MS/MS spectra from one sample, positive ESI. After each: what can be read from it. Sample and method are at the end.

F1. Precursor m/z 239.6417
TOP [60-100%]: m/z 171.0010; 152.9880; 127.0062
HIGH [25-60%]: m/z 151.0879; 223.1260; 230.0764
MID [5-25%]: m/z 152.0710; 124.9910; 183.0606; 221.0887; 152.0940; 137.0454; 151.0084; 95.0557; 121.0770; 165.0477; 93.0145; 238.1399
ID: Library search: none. No formula scored well. Retention 3.7 min.

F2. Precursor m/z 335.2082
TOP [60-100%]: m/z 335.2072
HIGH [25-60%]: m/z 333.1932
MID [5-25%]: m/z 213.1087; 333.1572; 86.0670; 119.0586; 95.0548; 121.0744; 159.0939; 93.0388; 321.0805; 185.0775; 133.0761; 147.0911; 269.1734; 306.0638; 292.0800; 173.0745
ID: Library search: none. No formula scored well. Small ions: 147.0911 C9H11N2+, 133.0761 C8H9N2+. Retention 4.5 min.

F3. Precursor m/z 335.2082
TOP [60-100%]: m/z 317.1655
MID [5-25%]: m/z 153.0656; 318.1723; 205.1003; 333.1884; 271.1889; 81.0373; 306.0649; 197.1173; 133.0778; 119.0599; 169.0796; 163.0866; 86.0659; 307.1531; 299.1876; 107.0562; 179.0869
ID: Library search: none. No formula scored well. Small ions: 119.0599 C7H7N2+. Retention 4.9 min.

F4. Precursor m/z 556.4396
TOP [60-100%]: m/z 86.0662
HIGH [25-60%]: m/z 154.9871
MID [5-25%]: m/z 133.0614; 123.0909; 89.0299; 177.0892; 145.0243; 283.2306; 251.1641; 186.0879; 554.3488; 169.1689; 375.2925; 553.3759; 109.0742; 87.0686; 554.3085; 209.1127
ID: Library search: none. No formula scored well. Small ions: 123.0909 C7H11N2+. Retention 5.6 min.

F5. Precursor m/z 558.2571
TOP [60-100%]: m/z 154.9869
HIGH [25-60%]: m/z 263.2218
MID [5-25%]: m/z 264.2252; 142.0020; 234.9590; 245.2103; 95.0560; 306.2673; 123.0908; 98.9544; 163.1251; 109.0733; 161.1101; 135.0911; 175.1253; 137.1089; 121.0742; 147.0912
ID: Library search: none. No formula scored well. Small ions: 147.0912 C9H11N2+, 135.0911 C8H11N2+. Retention 4.5 min.

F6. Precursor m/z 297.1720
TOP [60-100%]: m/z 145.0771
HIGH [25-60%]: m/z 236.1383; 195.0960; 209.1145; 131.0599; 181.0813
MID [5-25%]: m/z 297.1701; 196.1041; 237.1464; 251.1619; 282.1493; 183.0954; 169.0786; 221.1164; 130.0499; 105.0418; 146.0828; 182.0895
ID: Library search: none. No formula scored well. Small ions: 131.0599 C8H7N2+. Retention 3.9 min.

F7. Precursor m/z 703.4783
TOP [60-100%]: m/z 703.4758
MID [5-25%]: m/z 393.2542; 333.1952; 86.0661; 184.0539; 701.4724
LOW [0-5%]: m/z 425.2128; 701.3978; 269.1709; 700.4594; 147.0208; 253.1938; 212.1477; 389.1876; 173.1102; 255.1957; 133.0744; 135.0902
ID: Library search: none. No formula scored well. Retention 5.6 min.

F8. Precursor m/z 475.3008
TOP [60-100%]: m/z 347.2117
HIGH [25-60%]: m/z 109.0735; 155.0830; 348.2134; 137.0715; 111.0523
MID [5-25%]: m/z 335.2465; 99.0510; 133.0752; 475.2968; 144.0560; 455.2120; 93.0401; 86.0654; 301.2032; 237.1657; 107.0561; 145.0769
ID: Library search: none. No formula scored well. Small ions: 133.0752 C8H9N2+. Retention 4.3 min.

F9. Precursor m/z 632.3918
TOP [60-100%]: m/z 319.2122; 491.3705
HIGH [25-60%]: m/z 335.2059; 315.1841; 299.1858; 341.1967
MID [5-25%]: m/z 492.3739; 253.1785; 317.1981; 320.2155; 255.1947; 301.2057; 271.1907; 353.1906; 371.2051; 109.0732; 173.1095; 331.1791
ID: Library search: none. No formula scored well. Mass differences fit C2H8NO4P to 491.3705. Retention 5.4 min.

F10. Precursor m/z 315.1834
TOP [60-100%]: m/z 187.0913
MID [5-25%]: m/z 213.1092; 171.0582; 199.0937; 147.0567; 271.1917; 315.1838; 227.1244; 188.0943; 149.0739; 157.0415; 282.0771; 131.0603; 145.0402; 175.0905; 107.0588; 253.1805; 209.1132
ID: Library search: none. No formula scored well. Mass differences fit CO2 to 271.1917. Small ions: 131.0603 C8H7N2+. Retention 4.9 min.

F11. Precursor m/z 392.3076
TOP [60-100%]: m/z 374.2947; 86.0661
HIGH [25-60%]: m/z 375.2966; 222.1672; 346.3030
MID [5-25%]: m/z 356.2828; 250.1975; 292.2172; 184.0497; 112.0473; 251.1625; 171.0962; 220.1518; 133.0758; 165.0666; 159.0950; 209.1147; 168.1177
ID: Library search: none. No formula scored well. Small ions: 133.0758 C8H9N2+. Retention 5.6 min.

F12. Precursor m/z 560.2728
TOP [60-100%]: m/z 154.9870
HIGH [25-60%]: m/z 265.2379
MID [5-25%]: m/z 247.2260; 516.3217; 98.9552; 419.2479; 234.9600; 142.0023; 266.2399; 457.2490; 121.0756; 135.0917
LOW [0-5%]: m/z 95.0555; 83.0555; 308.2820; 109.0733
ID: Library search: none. No formula scored well. Small ions: 135.0917 C8H11N2+, 121.0756 C7H9N2+. Retention 4.7 min.

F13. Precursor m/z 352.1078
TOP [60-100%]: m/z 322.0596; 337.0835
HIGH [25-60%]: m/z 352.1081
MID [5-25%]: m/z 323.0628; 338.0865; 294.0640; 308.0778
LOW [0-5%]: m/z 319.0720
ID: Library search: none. No formula scored well. Retention 4.3 min.

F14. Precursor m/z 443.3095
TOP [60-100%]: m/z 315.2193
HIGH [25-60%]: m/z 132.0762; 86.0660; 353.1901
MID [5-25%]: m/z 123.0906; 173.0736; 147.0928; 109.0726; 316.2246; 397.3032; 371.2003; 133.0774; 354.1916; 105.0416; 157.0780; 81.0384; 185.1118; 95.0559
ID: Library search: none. No formula scored well. Mass differences fit CH2O2 to 397.3032. Retention 4.6 min.

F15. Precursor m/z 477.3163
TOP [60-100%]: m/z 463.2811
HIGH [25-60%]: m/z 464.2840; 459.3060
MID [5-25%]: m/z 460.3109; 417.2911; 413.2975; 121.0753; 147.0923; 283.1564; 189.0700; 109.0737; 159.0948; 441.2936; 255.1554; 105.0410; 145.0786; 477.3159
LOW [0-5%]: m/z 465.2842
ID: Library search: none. No formula scored well. Mass differences fit H2O to 459.3060. Small ions: 121.0753 C7H9N2+. Retention 4.0 min.

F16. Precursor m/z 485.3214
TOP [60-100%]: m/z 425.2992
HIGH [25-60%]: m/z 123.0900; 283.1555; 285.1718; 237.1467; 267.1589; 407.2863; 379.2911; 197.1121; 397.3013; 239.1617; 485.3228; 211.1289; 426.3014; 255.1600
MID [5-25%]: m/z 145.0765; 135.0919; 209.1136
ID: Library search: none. No formula scored well. Mass differences fit C2H4O2 to 425.2992. Small ions: 135.0919 C8H11N2+. Retention 4.9 min.

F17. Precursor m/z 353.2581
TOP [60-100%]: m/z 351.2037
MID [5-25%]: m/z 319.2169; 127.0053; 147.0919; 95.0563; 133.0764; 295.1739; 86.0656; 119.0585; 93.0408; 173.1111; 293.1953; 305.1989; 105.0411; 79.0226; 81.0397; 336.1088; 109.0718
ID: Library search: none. No formula scored well. Small ions: 147.0919 C9H11N2+, 133.0764 C8H9N2+. Retention 4.1 min.

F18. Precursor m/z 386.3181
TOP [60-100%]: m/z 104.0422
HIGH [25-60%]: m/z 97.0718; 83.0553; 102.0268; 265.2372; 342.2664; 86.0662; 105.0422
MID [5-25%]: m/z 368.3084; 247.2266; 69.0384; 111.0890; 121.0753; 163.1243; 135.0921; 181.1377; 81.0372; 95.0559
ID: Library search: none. No formula scored well. Small ions: 135.0921 C8H11N2+, 121.0753 C7H9N2+. Retention 5.7 min.

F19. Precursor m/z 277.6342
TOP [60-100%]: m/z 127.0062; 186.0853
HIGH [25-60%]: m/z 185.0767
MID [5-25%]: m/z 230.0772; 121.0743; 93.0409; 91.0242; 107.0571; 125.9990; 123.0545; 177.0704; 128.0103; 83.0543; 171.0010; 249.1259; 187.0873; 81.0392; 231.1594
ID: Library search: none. No formula scored well. Retention 3.4 min.

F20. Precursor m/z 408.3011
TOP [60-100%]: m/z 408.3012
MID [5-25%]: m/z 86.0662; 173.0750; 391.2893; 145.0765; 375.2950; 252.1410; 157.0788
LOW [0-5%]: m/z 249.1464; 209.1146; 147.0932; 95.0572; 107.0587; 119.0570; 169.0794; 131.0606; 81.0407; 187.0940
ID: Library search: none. No formula scored well. Small ions: 131.0606 C8H7N2+. Retention 5.7 min.

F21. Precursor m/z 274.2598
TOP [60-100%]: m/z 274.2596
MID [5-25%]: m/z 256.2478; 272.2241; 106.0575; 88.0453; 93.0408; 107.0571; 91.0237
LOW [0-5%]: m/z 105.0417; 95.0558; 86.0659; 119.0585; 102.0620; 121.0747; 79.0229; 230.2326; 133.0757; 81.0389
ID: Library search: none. No formula scored well. Mass differences fit H2O to 256.2478. Retention 4.2 min.

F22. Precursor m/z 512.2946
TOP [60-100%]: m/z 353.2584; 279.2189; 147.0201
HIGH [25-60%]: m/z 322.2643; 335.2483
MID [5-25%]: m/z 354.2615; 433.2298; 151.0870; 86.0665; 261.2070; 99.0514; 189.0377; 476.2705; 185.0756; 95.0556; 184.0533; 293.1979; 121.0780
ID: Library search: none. No formula scored well. Mass differences fit 2 H2O to 476.2705. Small ions: 151.0870 C8H11N2O+. Retention 3.7 min.

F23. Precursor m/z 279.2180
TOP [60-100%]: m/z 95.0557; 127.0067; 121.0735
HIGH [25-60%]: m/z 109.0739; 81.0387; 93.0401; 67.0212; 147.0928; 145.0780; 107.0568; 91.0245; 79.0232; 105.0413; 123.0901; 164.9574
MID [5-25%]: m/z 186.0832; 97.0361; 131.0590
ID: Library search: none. No formula scored well. Retention 3.6 min.

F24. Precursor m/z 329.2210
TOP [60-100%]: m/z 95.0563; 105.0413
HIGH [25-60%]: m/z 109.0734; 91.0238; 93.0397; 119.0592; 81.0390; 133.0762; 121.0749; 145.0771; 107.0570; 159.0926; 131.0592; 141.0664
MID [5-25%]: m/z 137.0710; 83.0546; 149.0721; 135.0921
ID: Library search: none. No formula scored well. Small ions: 137.0710 C7H9N2O+, 135.0921 C8H11N2+, 133.0762 C8H9N2+. Retention 4.0 min.

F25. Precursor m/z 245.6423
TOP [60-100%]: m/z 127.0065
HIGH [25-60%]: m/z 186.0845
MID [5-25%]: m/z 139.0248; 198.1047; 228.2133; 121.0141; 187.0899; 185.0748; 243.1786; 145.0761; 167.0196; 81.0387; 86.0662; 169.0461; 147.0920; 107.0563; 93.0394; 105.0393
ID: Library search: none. No formula scored well. Retention 3.8 min.

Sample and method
Study organism: Several mushrooms species
Mass spectrometer: impact HD
Extract: methanol
Material: mushroom fruiting body tissue
Setting: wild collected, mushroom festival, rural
Data set: Mount Pisgah Mushrooms 2019 Samples
